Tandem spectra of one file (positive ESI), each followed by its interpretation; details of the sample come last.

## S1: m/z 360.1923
70.0655 | 1000 <C4H8N+> / 86.0966 | 710 <C5H12N+> / 116.0708 | 531 <C5H10NO2+> / 217.1334 | 521 <C13H17N2O+> / 245.1282 | 257 <C14H17N2O2+> / 70.0291 | 207 <C3H4NO+> / 120.0809 | 194 <C8H10N+> / 245.0923 | 146 <C13H13N2O3+>
247.1286 | 143 / 201.1240 | 134 <C9H17N2O3+> / 84.0809 | 132 <C5H10N+> / 215.1394 | 124 <C10H19N2O3+> / 217.0973 | 120 <C12H13N2O2+> / 172.0761 | 113 <C11H10NO+> / 189.1026 | 104 <C11H13N2O+> / 143.1183 | 103 <C7H15N2O+>
229.1186 | 84 <C10H17N2O4+> / 72.0812 | 82 <C4H10N+> / 263.1391 | 62 <C14H19N2O3+ (C5H7NO lost)> / 218.1374 | 61 / 129.1022 | 58 <C6H13N2O+> / 200.1400 | 57 <C9H18N3O2+>
Annotation?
Likely formula C19H25N3O4 ([M+H]+, ion C19H26N3O4+). It comes off at 147 s.
Candidates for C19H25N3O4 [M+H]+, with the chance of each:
Pro-Phe-Pro, O=C(NC(Cc1ccccc1)C(=O)N1CCCC1C(=O)O)C1CCCN1: 49%
Phe-Pro-Pro, NC(Cc1ccccc1)C(=O)N1CCCC1C(=O)N1CCCC1C(=O)O: 6%
not listed: 45%

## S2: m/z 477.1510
255.1126 | 1000 <C15H15N2O2+> / 301.1183 | 802 <C16H17N2O4+> / 283.1077 | 419 <C16H15N2O3+> / 241.0974 | 255 <C14H13N2O2+> / 256.1167 | 202 / 302.1216 | 200 / 86.0967 | 155 <C5H12N+> / 70.0656 | 122 <C4H8N+>
120.0812 | 122 <C8H10N+> / 227.1178 | 98 <C14H15N2O+> / 242.1012 | 90 / 85.0286 | 73 <C4H5O2+> / 284.1114 | 58 / 113.0237 | 56 <C5H5O3+> / 463.1969 | 51 / 116.0710 | 47 <C5H10NO2+>
150.8706 | 44 / 437.3960 | 43 / 72.0812 | 41 <C4H10N+>
Identity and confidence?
Likely formula C22H24N2O10 ([M+H]+, ion C22H25N2O10+). It comes off at 150 s.

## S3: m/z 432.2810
89.0598 | 1000 <C4H9O2+> / 133.0863 | 669 <C6H13O3+> / 86.0965 | 126 / 70.0655 | 100 / 177.1128 | 98 <C8H17O4+> / 415.2544 | 68 <C18H39O10+ (NH3 lost)> / 87.0441 | 52 <C4H7O2+> / 72.0812 | 50
110.0715 | 49 / 84.0809 | 49 / 90.0632 | 35 / 116.0709 | 30 / 134.0898 | 27 / 120.0809 | 24 / 310.1634 | 22
Which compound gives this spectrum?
Likely Nonaethylene glycol, OCCOCCOCCOCCOCCOCCOCCOCCOCCO (C18H38O10, [M+NH4]+). Likely class: Organooxygen compounds. It comes off at 149 s.
Candidates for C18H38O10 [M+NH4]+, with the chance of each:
Nonaethylene glycol, OCCOCCOCCOCCOCCOCCOCCOCCOCCO: 83%
not listed: 17%

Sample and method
Sample origin: Mus musculus
MS platform: Q Exactive
Material: feces
Treatment: mono-colonized with Bifidobacterium breve
Study: Mono-Colonized GF Reporter Mice
Keywords: Germ-free, Mouse
